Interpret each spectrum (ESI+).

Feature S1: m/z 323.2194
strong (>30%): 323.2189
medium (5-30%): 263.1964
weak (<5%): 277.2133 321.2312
Neutral losses: CH2O2 to 277.2133, C2H4O2 to 263.1964. Ion formula probably C17H32NaO4+. It comes off at 433 s.

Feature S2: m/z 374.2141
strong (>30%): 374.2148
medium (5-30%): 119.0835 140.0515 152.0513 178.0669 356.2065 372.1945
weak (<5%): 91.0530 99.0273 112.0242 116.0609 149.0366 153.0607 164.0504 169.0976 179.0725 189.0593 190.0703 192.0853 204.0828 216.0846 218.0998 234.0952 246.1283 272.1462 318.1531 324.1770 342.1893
No confident formula. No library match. It comes off at 392 s.

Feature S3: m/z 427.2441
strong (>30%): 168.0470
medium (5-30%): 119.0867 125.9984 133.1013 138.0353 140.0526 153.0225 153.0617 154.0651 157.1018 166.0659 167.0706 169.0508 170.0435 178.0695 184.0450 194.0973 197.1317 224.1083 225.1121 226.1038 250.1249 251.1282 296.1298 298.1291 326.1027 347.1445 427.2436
Low-mass fragments fit 157.1018 C12H13+, 133.1013 C10H13+. No confident formula. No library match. It comes off at 401 s.

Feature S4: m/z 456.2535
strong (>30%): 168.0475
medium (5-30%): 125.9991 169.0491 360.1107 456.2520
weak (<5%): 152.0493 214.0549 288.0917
Formula candidates: C22H38N3O5S+ 0.10. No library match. It comes off at 423 s.

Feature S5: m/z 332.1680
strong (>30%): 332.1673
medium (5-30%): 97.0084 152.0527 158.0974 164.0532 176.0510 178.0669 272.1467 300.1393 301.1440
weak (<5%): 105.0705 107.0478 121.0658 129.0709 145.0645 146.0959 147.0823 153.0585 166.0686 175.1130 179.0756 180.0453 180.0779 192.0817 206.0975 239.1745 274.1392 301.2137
Neutral losses: C2H4O2 to 272.1467. Ion formula probably C19H26NO2S+. It comes off at 444 s.

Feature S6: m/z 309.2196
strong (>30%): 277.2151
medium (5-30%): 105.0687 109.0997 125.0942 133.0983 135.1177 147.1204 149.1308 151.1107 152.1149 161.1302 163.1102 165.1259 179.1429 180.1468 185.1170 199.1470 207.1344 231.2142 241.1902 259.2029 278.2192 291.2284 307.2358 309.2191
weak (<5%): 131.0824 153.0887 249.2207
The ion is C20H30NaO+. Another ion of the same compound would help confirm this. Some main peaks are unassigned, so the spectrum may be mixed. It comes off at 453 s.

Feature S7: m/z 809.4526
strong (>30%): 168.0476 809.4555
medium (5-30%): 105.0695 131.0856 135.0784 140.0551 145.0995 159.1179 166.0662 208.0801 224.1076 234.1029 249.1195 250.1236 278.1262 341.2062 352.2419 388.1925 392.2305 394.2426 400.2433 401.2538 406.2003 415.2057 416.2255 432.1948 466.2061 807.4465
Low-mass fragments fit 131.0856 C10H11+, 105.0695 C8H9+. No confident formula. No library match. It comes off at 419 s.

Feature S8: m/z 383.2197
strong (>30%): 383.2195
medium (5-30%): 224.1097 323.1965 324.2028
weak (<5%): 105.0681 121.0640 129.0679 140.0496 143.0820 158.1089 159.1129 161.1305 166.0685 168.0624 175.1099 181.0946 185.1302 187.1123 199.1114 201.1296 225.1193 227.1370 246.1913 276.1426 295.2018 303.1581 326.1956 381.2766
Neutral losses: C2H4O2 to 323.1965. Ion C22H32NaO4+, likely [M+Na]+ of C22H32O4; structure open. It comes off at 398 s.

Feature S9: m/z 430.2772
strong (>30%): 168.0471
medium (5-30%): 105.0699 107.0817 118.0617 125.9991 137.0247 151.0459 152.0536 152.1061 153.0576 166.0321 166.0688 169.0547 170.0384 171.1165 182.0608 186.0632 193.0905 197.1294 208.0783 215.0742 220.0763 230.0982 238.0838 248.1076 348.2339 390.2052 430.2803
Low-mass fragments fit 171.1165 C13H15+, 105.0699 C8H9+. No confident formula. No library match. It comes off at 447 s.

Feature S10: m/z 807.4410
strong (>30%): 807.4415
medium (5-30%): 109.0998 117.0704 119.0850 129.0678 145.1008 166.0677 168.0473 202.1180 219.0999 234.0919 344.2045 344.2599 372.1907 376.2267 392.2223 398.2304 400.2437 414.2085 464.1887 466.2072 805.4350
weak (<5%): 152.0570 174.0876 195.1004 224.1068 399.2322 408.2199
Low-mass fragments fit 145.1008 C11H13+, 119.0850 C9H11+, 117.0704 C9H9+. No confident formula. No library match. It comes off at 448 s.

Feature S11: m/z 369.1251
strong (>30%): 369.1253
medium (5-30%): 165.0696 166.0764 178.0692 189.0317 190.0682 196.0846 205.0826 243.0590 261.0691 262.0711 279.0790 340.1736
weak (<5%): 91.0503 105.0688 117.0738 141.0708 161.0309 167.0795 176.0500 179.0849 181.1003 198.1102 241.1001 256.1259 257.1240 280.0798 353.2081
Ion C21H22O4P+, likely [M+H]+ of C21H21O4P; structure open. It comes off at 417 s.

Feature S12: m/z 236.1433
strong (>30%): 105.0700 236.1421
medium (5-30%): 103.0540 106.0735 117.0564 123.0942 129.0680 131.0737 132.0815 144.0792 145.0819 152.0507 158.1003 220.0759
Low-mass fragments fit 132.0815 C9H10N+, 105.0700 C8H9+, 103.0540 C8H7+. Formula candidates: C17H18N+ 0.93. Top candidate: [M+H]+ of C17H17N. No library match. It comes off at 389 s.

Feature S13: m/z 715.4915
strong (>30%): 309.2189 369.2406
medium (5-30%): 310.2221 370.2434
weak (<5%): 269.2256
Ion formula probably C44H68NaO6+. Class: Prenol lipids. It comes off at 452 s.

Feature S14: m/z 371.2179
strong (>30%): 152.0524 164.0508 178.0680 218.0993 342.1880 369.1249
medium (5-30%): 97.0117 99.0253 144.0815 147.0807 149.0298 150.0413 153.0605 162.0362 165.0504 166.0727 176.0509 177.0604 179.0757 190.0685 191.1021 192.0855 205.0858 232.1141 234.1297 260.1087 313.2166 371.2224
Low-mass fragments fit 144.0815 C10H10N+. No confident formula. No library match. It comes off at 420 s.

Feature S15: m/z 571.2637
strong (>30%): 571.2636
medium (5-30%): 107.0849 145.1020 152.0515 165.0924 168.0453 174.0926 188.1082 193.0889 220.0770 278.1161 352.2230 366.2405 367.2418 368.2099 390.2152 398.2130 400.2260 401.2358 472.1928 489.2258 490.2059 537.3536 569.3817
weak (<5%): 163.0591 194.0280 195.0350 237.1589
Low-mass fragments fit 145.1020 C11H13+, 107.0849 C8H11+. No confident formula. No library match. It comes off at 406 s.

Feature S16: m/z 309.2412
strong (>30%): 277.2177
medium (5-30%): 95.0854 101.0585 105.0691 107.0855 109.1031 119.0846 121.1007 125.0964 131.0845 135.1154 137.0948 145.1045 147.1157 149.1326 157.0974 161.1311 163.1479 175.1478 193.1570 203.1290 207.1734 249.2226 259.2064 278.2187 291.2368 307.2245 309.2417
Ion formula probably C19H33O3+. It comes off at 442 s.

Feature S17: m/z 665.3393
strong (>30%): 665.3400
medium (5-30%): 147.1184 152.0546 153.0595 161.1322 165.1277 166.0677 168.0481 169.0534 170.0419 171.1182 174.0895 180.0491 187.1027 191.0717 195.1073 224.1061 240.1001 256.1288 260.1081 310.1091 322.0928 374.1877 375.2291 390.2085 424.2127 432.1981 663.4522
Low-mass fragments fit 165.1277 C11H17O+, 161.1322 C12H17+. No confident formula. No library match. It comes off at 435 s.

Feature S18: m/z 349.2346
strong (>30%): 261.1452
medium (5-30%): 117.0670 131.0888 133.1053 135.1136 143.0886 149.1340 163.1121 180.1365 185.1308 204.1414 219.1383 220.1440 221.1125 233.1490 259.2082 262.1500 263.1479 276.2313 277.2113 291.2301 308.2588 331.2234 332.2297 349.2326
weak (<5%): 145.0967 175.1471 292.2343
Formula candidates: C16H33N2O6+ 0.18. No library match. It comes off at 441 s.

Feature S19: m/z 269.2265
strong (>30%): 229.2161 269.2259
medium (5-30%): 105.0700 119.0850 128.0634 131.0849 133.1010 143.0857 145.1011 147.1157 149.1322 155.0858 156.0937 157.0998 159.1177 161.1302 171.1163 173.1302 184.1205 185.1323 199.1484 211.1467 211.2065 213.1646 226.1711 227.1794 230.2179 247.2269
Neutral losses: C3H6 to 227.1794, C4H8 to 213.1646. The ion is C20H29+. It comes off at 452 s.

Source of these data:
Species: Cyanobacteria
Mass spectrometer: maXis
Data set: Cyanobacteria Plate 32 33 34
